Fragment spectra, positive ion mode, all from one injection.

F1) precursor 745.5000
95.0847 <6> C7H11+
107.0866 <11>
206.0666 <13>
239.2367 <19> C16H31O+
261.2248 <13>
313.2715 <12>
335.2614 <6>
573.4873 <100> C37H65O4+
574.4918 <32>
575.5028 <5> C37H67O4+
Assignment: C40H74O10P+; most likely C40H73O10P as [M+H]+. No structure assigned. A better scan would help confirm this. (p = 0.80). RT 369 s.

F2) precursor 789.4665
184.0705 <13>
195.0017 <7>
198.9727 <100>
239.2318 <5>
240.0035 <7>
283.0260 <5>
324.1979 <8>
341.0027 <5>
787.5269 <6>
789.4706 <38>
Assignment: Ion formula probably C42H71NaO10P+. RT 371 s.

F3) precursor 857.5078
107.0853 <5> C8H11+
203.0538 <6> C8H11O6+
239.0945 <7>
240.2411 <5>
265.0081 <5> C6H11NaO8P+
283.0205 <100>
284.0194 <12>
285.0310 <5>
575.5117 <16>
855.5057 <5>
Assignment: Tentatively the lipid PI 34:2 (C43H79O13P, [M+Na]+). (p = 0.68). RT 376 s.

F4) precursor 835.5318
239.0969 <12>
239.2354 <17>
299.0612 <26>
313.2772 <12>
355.0673 <22>
573.4875 <48> C37H65O4+
574.4961 <20> C37H66O4+•
575.5031 <100> C37H67O4+
576.5079 <29>
577.5186 <11> C37H69O4+
Assignment: C43H80O13P+; most likely C43H79O13P as [M+H]+. No structure assigned. Likely class: Glycerophospholipids. (p = 0.84). RT 399 s.

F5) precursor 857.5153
146.9808 <3>
265.0053 <6>
283.0186 <100> C6H13NaO9P+
284.0242 <3>
573.4809 <4>
575.5034 <12>
576.5117 <4>
597.4987 <5>
789.4580 <3>
857.5167 <14> precursor
Assignment: Tentatively the lipid PI 34:2 (C43H79O13P, [M+Na]+). (p = 0.69). RT 413 s.

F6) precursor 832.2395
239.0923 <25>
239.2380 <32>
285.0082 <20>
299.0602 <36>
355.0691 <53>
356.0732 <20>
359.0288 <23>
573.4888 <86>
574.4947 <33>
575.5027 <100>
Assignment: No confident formula. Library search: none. RT 417 s.

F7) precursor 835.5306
95.0880 <19>
239.0979 <16>
263.2364 <14> C18H31O+
299.0603 <11>
313.2763 <12>
355.0731 <17>
573.4861 <37> C37H65O4+
574.4857 <14>
575.5019 <100> C37H67O4+
576.5088 <53> C37H68O4+•
Assignment: C43H80O13P+; most likely C43H79O13P as [M+H]+. No structure assigned. Likely class: Glycerophospholipids. A better scan would help confirm this. (p = 0.77). RT 437 s.

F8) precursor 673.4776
135.1189 <33>
155.0125 <44>
239.2401 <34>
261.2209 <38> C18H29O+
263.2369 <40> C18H31O+
313.2711 <41>
573.4885 <100> C37H65O4+ loss of H5O4P
574.4894 <31>
575.5037 <81> C37H67O4+ loss of H3PO4
576.5042 <35>
Assignment: Likely the lipid PA 34:2 (C37H69O8P, [M+H]+). (p = 0.75). RT 450 s.

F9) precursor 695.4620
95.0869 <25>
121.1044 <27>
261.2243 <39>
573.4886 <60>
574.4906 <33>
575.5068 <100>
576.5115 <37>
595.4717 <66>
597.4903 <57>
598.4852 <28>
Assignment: Ion formula probably C37H69NaO8P+. This ion alone may not settle the call. RT 450 s.

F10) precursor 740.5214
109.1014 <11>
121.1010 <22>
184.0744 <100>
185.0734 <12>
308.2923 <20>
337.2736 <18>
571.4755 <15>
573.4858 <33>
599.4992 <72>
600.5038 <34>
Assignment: Composition C41H75NO8P+; not identified further. RT 453 s.

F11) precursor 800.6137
99.0457 <3>
146.9811 <6>
184.0733 <100> C5H15NO4P+
185.0742 <11>
195.0043 <12> C5H8O6P+
598.4855 <3>
599.5073 <3>
619.4642 <4>
631.5710 <3>
800.6169 <3> precursor
Assignment: C45H87NO8P+; most likely C45H86NO8P as [M+H]+. No structure assigned. Likely class: Glycerophospholipids. (p = 0.86). RT 456 s.

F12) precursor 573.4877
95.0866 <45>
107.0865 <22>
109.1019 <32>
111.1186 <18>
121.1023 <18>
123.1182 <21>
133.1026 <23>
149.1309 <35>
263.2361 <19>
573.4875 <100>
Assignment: Ion formula probably C37H65O4+. RT 457 s.

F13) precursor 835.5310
95.0838 <17>
146.9825 <17>
184.0727 <18> C9H12O4+•
239.2384 <20>
262.0545 <32>
355.0699 <14>
573.4875 <26> C37H65O4+
575.5030 <100> C37H67O4+
576.5123 <59> C37H68O4+•
778.5361 <23>
Assignment: C43H80O13P+; most likely C43H79O13P as [M+H]+. No structure assigned. Likely class: Glycerophospholipids. (p = 0.84). RT 483 s.

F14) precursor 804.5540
146.9821 <41>
184.0729 <100> C5H15NO4P+
185.0791 <13>
594.9340 <9>
599.4957 <12>
621.4853 <23>
622.4881 <21>
745.4847 <16>
746.4938 <13>
804.5614 <13> precursor
Assignment: Likely the lipid PC 38:7 (C46H78NO8P, [M+H]+). (p = 0.84). RT 486 s.

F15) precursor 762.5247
124.9997 <2>
184.0737 <100> C5H15NO4P+
185.0766 <27>
186.0788 <18>
195.0033 <7>
573.4877 <10> C37H65O4+
574.4960 <3>
575.5030 <3>
Assignment: C40H77NO10P+; most likely C40H76NO10P as [M+H]+. No structure assigned. Likely class: Glycerophospholipids. (p = 0.96). RT 486 s.

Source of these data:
Acquired on: maXis
Run type: blank
Method: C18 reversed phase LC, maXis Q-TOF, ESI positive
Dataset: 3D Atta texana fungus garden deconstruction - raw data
